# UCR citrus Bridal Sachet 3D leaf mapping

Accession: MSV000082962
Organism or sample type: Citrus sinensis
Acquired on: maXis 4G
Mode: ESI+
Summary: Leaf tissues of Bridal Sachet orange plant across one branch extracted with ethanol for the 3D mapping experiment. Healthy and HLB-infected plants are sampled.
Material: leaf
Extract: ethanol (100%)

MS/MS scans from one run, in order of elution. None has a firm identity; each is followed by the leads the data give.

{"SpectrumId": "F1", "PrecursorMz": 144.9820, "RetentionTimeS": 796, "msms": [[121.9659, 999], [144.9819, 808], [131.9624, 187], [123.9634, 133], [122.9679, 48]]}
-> Likely inorganic or metal-containing ion. (p = 0.80)

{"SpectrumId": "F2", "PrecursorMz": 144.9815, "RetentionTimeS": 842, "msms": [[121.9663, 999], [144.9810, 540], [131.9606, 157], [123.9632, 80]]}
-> Likely inorganic or metal-containing ion. (p = 0.80)

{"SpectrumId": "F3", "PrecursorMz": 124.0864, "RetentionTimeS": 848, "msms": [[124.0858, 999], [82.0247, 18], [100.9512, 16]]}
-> Tentative composition C6H10N3+. This scan alone may not settle the call.

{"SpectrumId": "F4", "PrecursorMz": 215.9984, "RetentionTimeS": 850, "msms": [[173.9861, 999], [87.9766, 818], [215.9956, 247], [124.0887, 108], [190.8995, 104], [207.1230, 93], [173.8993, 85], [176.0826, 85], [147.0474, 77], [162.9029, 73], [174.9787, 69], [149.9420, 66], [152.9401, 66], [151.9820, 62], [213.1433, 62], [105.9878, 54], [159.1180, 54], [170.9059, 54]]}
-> Likely inorganic or metal-containing ion. This scan alone may not settle the call. (p = 0.78)

{"SpectrumId": "F5", "PrecursorMz": 537.5355, "RetentionTimeS": 856, "msms": [[537.5339, 999, "precursor"], [282.2797, 521, "C18H36NO+"], [299.3032, 174, "C18H39N2O+"], [281.2937, 127, "C18H37N2+"], [283.2840, 114], [300.3065, 50], [253.2693, 19]]}
-> Tentatively N-[2-(hexadecanoylamino)ethyl]hexadecanamide, CCCCCCCCCCCCCCCC(=O)NCCNC(=O)CCCCCCCCCCCCCCC or a related isomer (C34H68N2O2, [M+H]+). Likely class: Fatty Acyls. (p = 0.66).
Structure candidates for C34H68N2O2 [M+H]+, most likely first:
N-[2-(hexadecanoylamino)ethyl]hexadecanamide, CCCCCCCCCCCCCCCC(=O)NCCNC(=O)CCCCCCCCCCCCCCC: 66%
something else: 34%

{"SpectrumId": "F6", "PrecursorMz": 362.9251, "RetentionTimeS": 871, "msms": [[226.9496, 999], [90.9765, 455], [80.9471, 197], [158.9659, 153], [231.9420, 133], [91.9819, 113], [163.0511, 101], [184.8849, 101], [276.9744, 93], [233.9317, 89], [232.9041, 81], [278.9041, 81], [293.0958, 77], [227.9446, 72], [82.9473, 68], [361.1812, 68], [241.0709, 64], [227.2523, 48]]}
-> Likely inorganic or metal-containing ion. This scan alone may not settle the call. (p = 0.78)

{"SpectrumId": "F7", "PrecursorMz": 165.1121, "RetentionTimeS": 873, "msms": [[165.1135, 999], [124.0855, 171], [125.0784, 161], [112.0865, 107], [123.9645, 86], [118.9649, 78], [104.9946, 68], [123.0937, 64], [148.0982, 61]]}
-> Tentative composition C8H13N4+. This scan alone may not settle the call.

{"SpectrumId": "F8", "PrecursorMz": 247.1667, "RetentionTimeS": 874, "msms": [[124.0850, 999, "C6H10N3+ (loss of C6H9N3)"], [247.1645, 135, "precursor"], [125.0929, 118], [97.0769, 76, "C5H9N2+ (loss of C7H10N4)"], [148.0617, 76, "C6H6N5+ (loss of C6H13N)"], [149.1077, 76, "C9H13N2+ (loss of C3H6N4)"], [188.0895, 69], [177.1106, 62], [116.9594, 59], [106.9129, 49]]}
-> Ion formula C12H19N6+; adduct and structure open. This scan alone may not settle the call. (p = 0.96)

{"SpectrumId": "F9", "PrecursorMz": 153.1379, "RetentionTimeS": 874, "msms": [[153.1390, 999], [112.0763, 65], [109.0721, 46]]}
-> Ion formula C9H17N2+; adduct and structure open. This scan alone may not settle the call.

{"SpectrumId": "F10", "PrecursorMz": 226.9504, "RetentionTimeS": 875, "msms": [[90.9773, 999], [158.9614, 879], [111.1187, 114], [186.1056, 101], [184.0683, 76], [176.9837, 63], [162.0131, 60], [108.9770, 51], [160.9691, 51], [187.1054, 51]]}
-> Likely salt cluster ion: C3HO4F3Na3+. This scan alone may not settle the call. (p = 0.95)

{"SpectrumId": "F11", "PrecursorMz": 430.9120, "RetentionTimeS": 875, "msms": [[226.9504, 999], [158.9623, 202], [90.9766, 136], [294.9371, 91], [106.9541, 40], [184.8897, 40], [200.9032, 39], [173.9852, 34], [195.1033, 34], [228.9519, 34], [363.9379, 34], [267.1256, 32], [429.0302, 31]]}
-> Likely inorganic or metal-containing ion. (p = 0.80)

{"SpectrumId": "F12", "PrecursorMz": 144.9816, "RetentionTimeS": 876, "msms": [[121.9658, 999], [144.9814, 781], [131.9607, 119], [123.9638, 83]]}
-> Likely inorganic or metal-containing ion. (p = 0.80)

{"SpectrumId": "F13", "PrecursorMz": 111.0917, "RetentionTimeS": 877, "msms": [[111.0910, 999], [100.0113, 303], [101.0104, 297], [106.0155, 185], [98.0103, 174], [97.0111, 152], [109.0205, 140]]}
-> Tentative composition C6H11N2+.

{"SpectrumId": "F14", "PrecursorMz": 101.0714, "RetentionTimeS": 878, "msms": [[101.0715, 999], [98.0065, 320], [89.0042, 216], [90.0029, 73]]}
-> C4H9N2O+; most likely C4H8N2O as [M+H]+. No structure assigned.

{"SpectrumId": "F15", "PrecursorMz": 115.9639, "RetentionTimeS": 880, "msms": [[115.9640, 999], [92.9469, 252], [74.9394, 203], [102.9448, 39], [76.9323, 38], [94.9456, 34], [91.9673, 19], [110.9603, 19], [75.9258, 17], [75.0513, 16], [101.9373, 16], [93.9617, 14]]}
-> Likely inorganic or metal-containing ion. (p = 0.80)
